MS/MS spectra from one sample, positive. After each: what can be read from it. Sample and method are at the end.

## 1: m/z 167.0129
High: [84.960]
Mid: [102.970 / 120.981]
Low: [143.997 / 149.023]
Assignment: Reads as inorganic or metal-containing ion. Estimated probability 0.80. tR 268 s.

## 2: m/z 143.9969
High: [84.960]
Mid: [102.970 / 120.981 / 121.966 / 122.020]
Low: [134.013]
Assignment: Reads as inorganic or metal-containing ion. Estimated probability 0.80. tR 254 s.

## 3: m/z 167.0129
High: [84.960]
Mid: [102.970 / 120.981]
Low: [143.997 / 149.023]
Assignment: Reads as inorganic or metal-containing ion. Estimated probability 0.80. tR 242 s.

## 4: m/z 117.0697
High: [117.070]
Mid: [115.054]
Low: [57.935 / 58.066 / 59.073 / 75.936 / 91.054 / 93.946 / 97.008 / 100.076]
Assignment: Ion formula C9H9+; adduct and structure open. A better scan would help confirm this. tR 263 s.

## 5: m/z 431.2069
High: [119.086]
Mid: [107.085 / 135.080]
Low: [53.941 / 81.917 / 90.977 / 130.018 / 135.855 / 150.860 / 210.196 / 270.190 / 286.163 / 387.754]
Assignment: Small ions: 135.080 C9H11O+, 119.086 C9H11+, 107.085 C8H11+. tR 269 s.

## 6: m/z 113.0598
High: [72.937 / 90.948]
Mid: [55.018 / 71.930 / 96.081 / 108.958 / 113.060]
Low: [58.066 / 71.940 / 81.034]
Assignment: Ion formula C6H9O2+; adduct and structure open. A better scan would help confirm this. Much of the strong signal is not assigned to this ion. tR 283 s.

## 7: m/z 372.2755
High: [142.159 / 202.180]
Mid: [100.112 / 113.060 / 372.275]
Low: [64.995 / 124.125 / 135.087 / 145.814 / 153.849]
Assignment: Best ion formula, uncertain: C20H38NO5+. Estimated probability 0.66. tR 265 s.
Peak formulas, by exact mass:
  100.112: C6H14N+
  113.060: C6H9O2+
  142.159: C9H20N+
  202.180: C11H24NO2+
  372.275: C20H38NO5+ precursor

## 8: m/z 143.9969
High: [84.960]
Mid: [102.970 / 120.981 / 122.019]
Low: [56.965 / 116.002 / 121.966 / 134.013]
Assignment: Reads as inorganic or metal-containing ion. Estimated probability 0.80. tR 232 s.

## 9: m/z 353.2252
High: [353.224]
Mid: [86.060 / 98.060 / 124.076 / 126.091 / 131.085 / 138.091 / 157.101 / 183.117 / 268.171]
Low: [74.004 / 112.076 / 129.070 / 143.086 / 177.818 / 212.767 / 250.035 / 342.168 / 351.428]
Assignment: Small ions: 157.101 C12H13+, 143.086 C11H11+, 138.091 C8H12NO+, 131.085 C10H11+, 129.070 C10H9+, 124.076 C7H10NO+, 112.076 C6H10NO+, 98.060 C5H8NO+, 86.060 C4H8NO+. tR 267 s.

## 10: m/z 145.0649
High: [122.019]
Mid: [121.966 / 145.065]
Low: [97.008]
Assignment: Ion formula C10H9O+; adduct and structure open. A better scan would help confirm this. Much of the strong signal is not assigned to this ion. tR 261 s.

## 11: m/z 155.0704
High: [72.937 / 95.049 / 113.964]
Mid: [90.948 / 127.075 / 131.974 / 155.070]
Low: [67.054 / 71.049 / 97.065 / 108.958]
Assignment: Ion formula C8H11O3+; adduct and structure open. Much of the strong signal is not assigned to this ion. tR 280 s.

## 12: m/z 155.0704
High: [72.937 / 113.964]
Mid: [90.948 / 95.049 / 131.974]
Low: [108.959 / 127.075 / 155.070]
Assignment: Ion formula C8H11O3+; adduct and structure open. Much of the strong signal is not assigned to this ion. tR 235 s.

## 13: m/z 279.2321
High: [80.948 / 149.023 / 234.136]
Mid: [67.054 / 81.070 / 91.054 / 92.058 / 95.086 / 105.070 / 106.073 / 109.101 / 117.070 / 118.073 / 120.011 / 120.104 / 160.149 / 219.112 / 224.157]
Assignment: Ion formula C18H31O2+; adduct and structure open. tR 274 s.

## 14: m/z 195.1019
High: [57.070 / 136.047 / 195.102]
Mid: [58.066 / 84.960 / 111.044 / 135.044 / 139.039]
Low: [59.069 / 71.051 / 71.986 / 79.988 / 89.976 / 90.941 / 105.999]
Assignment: Best ion formula, uncertain: C11H15O3+. Estimated probability 0.50. tR 284 s.
Peak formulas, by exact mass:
  57.070: C4H9+
  111.044: C6H7O2+ (C5H8O lost)
  135.044: C8H7O2+ (C3H8O lost)
  139.039: C7H7O3+ (C4H8 lost)
  195.102: C11H15O3+ precursor

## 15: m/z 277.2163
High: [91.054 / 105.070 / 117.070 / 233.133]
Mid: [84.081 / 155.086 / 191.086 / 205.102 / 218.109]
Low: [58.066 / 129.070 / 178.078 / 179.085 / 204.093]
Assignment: Small ions: 117.070 C9H9+, 105.070 C8H9+, 91.054 C7H7+, 84.081 C5H10N+, 58.066 C3H8N+. tR 264 s.

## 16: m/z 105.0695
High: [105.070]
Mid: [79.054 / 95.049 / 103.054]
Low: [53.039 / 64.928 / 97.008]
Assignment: Ion formula C8H9+; adduct and structure open. tR 264 s.

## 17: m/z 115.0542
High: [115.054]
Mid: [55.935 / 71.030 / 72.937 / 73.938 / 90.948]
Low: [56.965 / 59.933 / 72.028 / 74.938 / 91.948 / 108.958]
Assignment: Reads as inorganic or metal-containing ion. A better scan would help confirm this. Estimated probability 0.78. tR 263 s.

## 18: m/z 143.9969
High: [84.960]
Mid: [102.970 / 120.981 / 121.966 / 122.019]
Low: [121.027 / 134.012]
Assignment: Reads as inorganic or metal-containing ion. Estimated probability 0.80. tR 277 s.

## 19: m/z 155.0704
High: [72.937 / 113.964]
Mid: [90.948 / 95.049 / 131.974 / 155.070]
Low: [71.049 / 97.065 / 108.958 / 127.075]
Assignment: Ion formula C8H11O3+; adduct and structure open. Much of the strong signal is not assigned to this ion. tR 257 s.

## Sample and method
Source given for the study: environmental samples
Mass spectrometer: Q Exactive
Study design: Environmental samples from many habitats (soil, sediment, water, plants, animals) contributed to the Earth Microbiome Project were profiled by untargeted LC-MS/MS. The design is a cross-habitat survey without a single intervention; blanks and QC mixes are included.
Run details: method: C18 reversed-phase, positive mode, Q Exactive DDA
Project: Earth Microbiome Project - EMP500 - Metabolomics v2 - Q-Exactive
